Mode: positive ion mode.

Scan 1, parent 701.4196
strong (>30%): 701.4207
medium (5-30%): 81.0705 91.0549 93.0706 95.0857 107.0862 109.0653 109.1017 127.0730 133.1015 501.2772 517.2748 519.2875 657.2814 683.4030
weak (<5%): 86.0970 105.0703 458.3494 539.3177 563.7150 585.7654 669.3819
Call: Small ions: 133.1015 C10H13+, 109.1017 C8H13+, 109.0653 C7H9O+, 107.0862 C8H11+, 105.0703 C8H9+, 95.0857 C7H11+, 93.0706 C7H9+, 91.0549 C7H7+, 86.0970 C5H12N+, 81.0705 C6H9+. Commonly read as 91.0549 (benzyl or tropylium), 86.0970 (leucine or isoleucine immonium), though other structures fit. No confident formula. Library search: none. RT 699 s.

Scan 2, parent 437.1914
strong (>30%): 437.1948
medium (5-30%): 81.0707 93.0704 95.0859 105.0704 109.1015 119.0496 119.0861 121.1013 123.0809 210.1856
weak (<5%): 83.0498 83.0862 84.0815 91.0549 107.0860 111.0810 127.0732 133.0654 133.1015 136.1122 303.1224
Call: Small ions: 136.1122 C9H14N+, 133.1015 C10H13+, 123.0809 C8H11O+, 121.1013 C9H13+, 119.0861 C9H11+, 111.0810 C7H11O+, 109.1015 C8H13+, 107.0860 C8H11+, 105.0704 C8H9+, 95.0859 C7H11+, 93.0704 C7H9+, 91.0549 C7H7+, 84.0815 C5H10N+, 83.0862 C6H11+, 83.0498 C5H7O+. Commonly read as 91.0549 (benzyl or tropylium), 84.0815 (lysine or pipecolate immonium), though other structures fit. Ranked ion formulas (unconfirmed): C21H29N2O8+ (score 0.41, explains 86%). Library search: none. RT 700 s.

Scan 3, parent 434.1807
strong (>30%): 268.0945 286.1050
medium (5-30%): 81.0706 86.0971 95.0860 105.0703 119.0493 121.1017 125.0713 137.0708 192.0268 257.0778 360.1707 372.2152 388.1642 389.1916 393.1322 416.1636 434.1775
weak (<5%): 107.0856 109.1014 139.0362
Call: Small ions: 137.0708 C7H9N2O+, 125.0713 C6H9N2O+, 121.1017 C9H13+, 105.0703 C8H9+, 95.0860 C7H11+, 86.0971 C5H12N+, 81.0706 C6H9+. No confident formula. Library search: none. RT 701 s.

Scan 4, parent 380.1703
strong (>30%): 88.0399 [C3H6NO2+] 93.0704 [C7H9+] 95.0861 [C7H11+] 123.0807 [C8H11O+] 138.0187 [C6H4NO3+] 154.0500 [C7H8NO3+] 156.0292 [C6H6NO4+] 202.1077 [C9H16NO4+] 232.0970 [C13H14NO3+] 242.1026 [C11H16NO5+] 318.1704 [C18H24NO4+] 364.1740
medium (5-30%): 79.0549 [C6H7+] 81.0342 [C5H5O+] 81.0705 [C6H9+] 94.0738 105.0703 [C8H9+] 112.0397 [C5H6NO2+] 126.0551 [C6H8NO2+] 135.0806 [C9H11O+] 138.0913 [C8H12NO+] 218.1172 [C13H16NO2+]
Call: Likely formula C19H25NO7 ([M+H]+, ion C19H26NO7+). Confidence 0.85. RT 702 s.

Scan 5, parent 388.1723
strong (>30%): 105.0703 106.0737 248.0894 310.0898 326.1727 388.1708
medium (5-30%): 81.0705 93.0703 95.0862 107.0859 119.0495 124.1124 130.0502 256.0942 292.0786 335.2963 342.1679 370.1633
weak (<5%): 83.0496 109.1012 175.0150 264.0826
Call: Mass differences fit H2O to 370.1633. Small ions: 130.0502 C5H8NO3+, 124.1124 C8H14N+, 107.0859 C8H11+, 105.0703 C8H9+, 95.0862 C7H11+, 93.0703 C7H9+, 81.0705 C6H9+. No confident formula. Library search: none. RT 704 s.

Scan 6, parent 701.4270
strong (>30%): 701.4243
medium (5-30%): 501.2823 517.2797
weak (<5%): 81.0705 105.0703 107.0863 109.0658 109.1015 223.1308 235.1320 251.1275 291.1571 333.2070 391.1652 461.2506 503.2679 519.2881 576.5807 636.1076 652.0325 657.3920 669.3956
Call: Small ions: 109.1015 C8H13+, 107.0863 C8H11+, 105.0703 C8H9+, 81.0705 C6H9+. No confident formula. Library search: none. RT 708 s.

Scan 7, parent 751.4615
strong (>30%): 431.2770 [C24H40NaO5+] 751.4598 [C39H68NaO12+ (precursor)]
medium (5-30%): 95.0861 [C7H11+] 399.2505 [C23H36NaO4+] 489.3187 [C27H46NaO6+] 533.3610 551.3174 565.3869 583.3984 [C34H56NaO6+] 595.3616 627.3868 647.3884 689.4565 715.4314 733.4507 [C39H66NaO11+]
weak (<5%): 81.0706 [C6H9+] 93.0705 [C7H9+] 127.0732 [C5H12NaO2+] 263.1628 [C14H24NaO3+] 387.2496 555.3310 719.4377 [C38H64NaO11+]
Call: Tentative composition C39H68NaO12+. Confidence 0.65. RT 709 s.
Ranked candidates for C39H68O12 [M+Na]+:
  CCC1(C2OC(C3OC(CO)(OCCOC)C(C)CC3C)CC2C)CCC(C2(C)CCC3(CC(O)C(C)C(C(C)C(OC)C(C)C(=O)O)O3)O2)O1, p=0.10
  other, p=0.90

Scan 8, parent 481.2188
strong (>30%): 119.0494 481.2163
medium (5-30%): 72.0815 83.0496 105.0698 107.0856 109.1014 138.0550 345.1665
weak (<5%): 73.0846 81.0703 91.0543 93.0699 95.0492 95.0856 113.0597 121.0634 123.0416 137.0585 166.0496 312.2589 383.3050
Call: Small ions: 138.0550 C7H8NO2+, 113.0597 C6H9O2+, 109.1014 C8H13+, 107.0856 C8H11+, 105.0698 C8H9+, 95.0856 C7H11+, 95.0492 C6H7O+, 93.0699 C7H9+, 91.0543 C7H7+, 83.0496 C5H7O+, 81.0703 C6H9+, 72.0815 C4H10N+. No confident formula. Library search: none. RT 718 s.

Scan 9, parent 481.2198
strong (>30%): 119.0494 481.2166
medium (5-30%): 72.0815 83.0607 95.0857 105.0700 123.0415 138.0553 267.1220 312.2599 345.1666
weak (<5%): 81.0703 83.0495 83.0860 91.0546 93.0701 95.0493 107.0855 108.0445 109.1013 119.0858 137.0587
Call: Small ions: 138.0553 C7H8NO2+, 119.0858 C9H11+, 109.1013 C8H13+, 108.0445 C6H6NO+, 107.0855 C8H11+, 105.0700 C8H9+, 95.0857 C7H11+, 95.0493 C6H7O+, 93.0701 C7H9+, 91.0546 C7H7+, 83.0860 C6H11+, 83.0607 C4H7N2+, 83.0495 C5H7O+, 81.0703 C6H9+, 72.0815 C4H10N+. No confident formula. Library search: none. RT 719 s.

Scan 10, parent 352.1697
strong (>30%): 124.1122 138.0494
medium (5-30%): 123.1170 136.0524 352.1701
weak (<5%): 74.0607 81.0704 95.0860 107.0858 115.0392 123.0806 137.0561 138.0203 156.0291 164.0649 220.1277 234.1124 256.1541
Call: Small ions: 124.1122 C8H14N+, 123.1170 C9H15+. No confident formula. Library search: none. RT 727 s.

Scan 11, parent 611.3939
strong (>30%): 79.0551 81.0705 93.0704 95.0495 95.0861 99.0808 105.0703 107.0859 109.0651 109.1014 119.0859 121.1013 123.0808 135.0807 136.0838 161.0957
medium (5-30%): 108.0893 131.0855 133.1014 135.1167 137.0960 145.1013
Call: Ranked ion formulas (unconfirmed): C37H55O7+ (score 0.77, explains 87%). The first would be C37H54O7 as [M+H]+. Under C37H55O7+: peaks explained: 161.0957 C11H13O+, 145.1013 C11H13+, 137.0960 C9H13O+, 135.1167 C10H15+, 135.0807 C9H11O+, 133.1014 C10H13+, 131.0855 C10H11+, 123.0808 C8H11O+, 121.1013 C9H13+, 119.0859 C9H11+, 109.1014 C8H13+, 109.0651 C7H9O+, 107.0859 C8H11+, 105.0703 C8H9+, 99.0808 C6H11O+, 95.0861 C7H11+, 95.0495 C6H7O+, 93.0704 C7H9+, 81.0705 C6H9+, 79.0551 C6H7+. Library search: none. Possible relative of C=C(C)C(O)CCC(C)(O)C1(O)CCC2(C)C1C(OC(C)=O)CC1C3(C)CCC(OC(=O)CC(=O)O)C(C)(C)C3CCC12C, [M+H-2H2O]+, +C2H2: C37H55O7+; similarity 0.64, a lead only. RT 730 s.

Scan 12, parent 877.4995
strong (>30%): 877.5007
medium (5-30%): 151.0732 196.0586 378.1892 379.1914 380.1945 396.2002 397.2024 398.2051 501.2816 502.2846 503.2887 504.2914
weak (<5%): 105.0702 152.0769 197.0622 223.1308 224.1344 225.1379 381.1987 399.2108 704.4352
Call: Small ions: 105.0702 C8H9+. No confident formula. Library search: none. RT 734 s.

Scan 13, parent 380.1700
strong (>30%): 81.0705 [C6H9+] 88.0399 [C3H6NO2+] 93.0704 [C7H9+] 94.0737 95.0860 [C7H11+] 107.0859 [C8H11+] 135.0805 [C9H11O+] 138.0186 [C6H4NO3+] 218.1179 [C13H16NO2+] 219.1209 363.1633
medium (5-30%): 79.0549 [C6H7+] 91.0548 [C7H7+] 105.0703 [C8H9+] 109.1016 [C8H13+] 119.0858 [C9H11+] 121.1016 [C9H13+] 136.0839 156.0288 [C6H6NO4+] 202.1077 [C9H16NO4+] 203.1104 237.1316
Call: Tentative composition C19H26NO7+. Confidence 0.77. RT 736 s.

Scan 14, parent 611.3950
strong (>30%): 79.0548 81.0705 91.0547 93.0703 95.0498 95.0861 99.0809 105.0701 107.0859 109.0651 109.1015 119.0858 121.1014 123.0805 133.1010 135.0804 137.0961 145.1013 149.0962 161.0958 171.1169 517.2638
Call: Small ions: 171.1169 C13H15+, 149.0962 C10H13O+, 145.1013 C11H13+, 137.0961 C9H13O+, 135.0804 C9H11O+, 123.0805 C8H11O+, 121.1014 C9H13+, 119.0858 C9H11+, 109.1015 C8H13+, 109.0651 C7H9O+, 107.0859 C8H11+, 105.0701 C8H9+, 99.0809 C6H11O+, 95.0861 C7H11+, 95.0498 C6H7O+, 93.0703 C7H9+, 91.0547 C7H7+, 81.0705 C6H9+, 79.0548 C6H7+. Commonly read as 91.0547 (benzyl or tropylium), though other structures fit. Ranked ion formulas (unconfirmed): C37H55O7+ (score 0.38, explains 86%); C38H59O2S2+ (score 0.25, explains 86%). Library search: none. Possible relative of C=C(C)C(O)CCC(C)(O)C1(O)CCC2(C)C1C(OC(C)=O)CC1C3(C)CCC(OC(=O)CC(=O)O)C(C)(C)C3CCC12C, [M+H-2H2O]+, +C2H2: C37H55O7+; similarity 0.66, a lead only. RT 739 s.

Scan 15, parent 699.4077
strong (>30%): 501.2823 [C27H42NaO7+]
medium (5-30%): 518.2812 519.2845
weak (<5%): 81.0700 93.0698 107.0850 151.0722 223.1294 385.2346 389.8340 425.2662 457.2923 469.2530 517.2770 [C27H42NaO8+] 573.3378 683.4145
Call: Likely formula C38H60O10 ([M+Na]+, ion C38H60NaO10+). Confidence 0.85. RT 742 s.

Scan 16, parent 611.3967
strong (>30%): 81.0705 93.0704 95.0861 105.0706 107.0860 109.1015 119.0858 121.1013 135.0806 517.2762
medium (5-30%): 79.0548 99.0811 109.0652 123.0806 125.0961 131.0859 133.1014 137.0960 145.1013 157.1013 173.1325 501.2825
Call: Small ions: 173.1325 C13H17+, 157.1013 C12H13+, 145.1013 C11H13+, 137.0960 C9H13O+, 135.0806 C9H11O+, 133.1014 C10H13+, 131.0859 C10H11+, 125.0961 C8H13O+, 123.0806 C8H11O+, 121.1013 C9H13+, 119.0858 C9H11+, 109.1015 C8H13+, 109.0652 C7H9O+, 107.0860 C8H11+, 105.0706 C8H9+, 99.0811 C6H11O+, 95.0861 C7H11+, 93.0704 C7H9+, 81.0705 C6H9+, 79.0548 C6H7+. No confident formula. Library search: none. RT 743 s.

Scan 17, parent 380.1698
strong (>30%): 88.0399 [C3H6NO2+] 93.0704 [C7H9+] 94.0737 95.0860 [C7H11+] 135.0805 [C9H11O+] 138.0186 [C6H4NO3+] 160.0756 [C10H10NO+] 182.0813 [C9H12NO3+] 202.1074 [C9H16NO4+] 203.1107 218.1176 [C13H16NO2+] 219.1209 349.1546 363.1625
medium (5-30%): 79.0548 [C6H7+] 81.0705 [C6H9+] 91.0547 [C7H7+] 105.0703 [C8H9+] 109.1016 [C8H13+] 136.0840 179.0702 [C10H11O3+] 237.1314
Call: Tentative composition C19H26NO7+. Confidence 0.77. RT 744 s.

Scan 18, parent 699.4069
strong (>30%): 501.2822 [C27H42NaO7+] 518.2803 519.2836
medium (5-30%): 411.1318 517.2780 [C27H42NaO8+]
weak (<5%): 74.0613 81.0707 93.0705 95.0860 [C7H11+] 107.0864 121.1017 127.0736 177.0895 205.0477 273.1443 349.2333 385.2367 526.9974 628.6722 631.3732 669.3904 683.4113
Call: Likely formula C38H60O10 ([M+Na]+, ion C38H60NaO10+). Confidence 0.86. RT 745 s.

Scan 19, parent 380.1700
strong (>30%): 81.0705 [C6H9+] 88.0399 [C3H6NO2+] 93.0704 [C7H9+] 94.0737 95.0861 [C7H11+] 109.1016 [C8H13+] 135.0806 [C9H11O+] 136.0840 160.0756 [C10H10NO+] 202.1074 [C9H16NO4+] 203.1109 218.1174 [C13H16NO2+] 219.1211 237.1310 363.1624
medium (5-30%): 79.0547 [C6H7+] 91.0548 [C7H7+] 107.0860 [C8H11+] 138.0186 [C6H4NO3+] 156.0292 [C6H6NO4+] 182.0811 [C9H12NO3+] 349.1544
Call: Tentative composition C19H26NO7+. Confidence 0.77. RT 746 s.

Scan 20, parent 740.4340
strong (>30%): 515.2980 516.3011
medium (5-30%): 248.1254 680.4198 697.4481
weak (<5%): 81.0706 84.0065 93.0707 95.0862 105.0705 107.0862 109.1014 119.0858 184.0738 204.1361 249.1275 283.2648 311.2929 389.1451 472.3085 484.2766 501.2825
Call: Tentative composition C40H63NNaO10+. RT 746 s.

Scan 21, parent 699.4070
strong (>30%): 501.2827 [C27H42NaO7+] 519.2820
medium (5-30%): 81.0706 [C6H9+] 93.0707 [C7H9+] 95.0863 [C7H11+] 107.0862 [C8H11+] 389.1489 517.2755 518.2834
weak (<5%): 79.0549 91.0550 [C7H7+] 109.1014 113.0971 119.0858 177.0895 [C9H14NaO2+] 205.0494 398.7630 593.8610 648.2761 657.2865 683.3973
Call: Likely formula C38H60O10 ([M+Na]+, ion C38H60NaO10+). Confidence 0.83. RT 747 s.

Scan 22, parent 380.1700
strong (>30%): 81.0341 [C5H5O+] 88.0399 [C3H6NO2+] 93.0703 [C7H9+] 95.0860 [C7H11+] 109.1015 [C8H13+] 110.1049 123.0807 [C8H11O+] 138.0186 [C6H4NO3+] 154.0498 [C7H8NO3+] 156.0289 [C6H6NO4+] 202.1077 [C9H16NO4+] 232.0968 [C13H14NO3+] 242.1020 [C11H16NO5+] 341.2101 364.1734
medium (5-30%): 81.0704 [C6H9+] 91.0547 [C7H7+] 97.0653 [C6H9O+] 135.0803 [C9H11O+] 138.0913 [C8H12NO+] 318.1693 346.1644
Call: Likely formula C19H25NO7 ([M+H]+, ion C19H26NO7+). Confidence 0.86. RT 748 s.

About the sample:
Organisms in the study include: Fungi, Bacteria, Eukaryota
Study design: Ocean sediments from the Arctic and the Gulf of Maine were profiled by untargeted metabolomics. The runs are single environmental samples with no treatment groups.
Preparation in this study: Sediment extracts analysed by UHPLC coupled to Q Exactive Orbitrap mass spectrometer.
This injection: method: UHPLC Q Exactive Orbitrap; material: ocean sediment
Study: Ocean Sediments
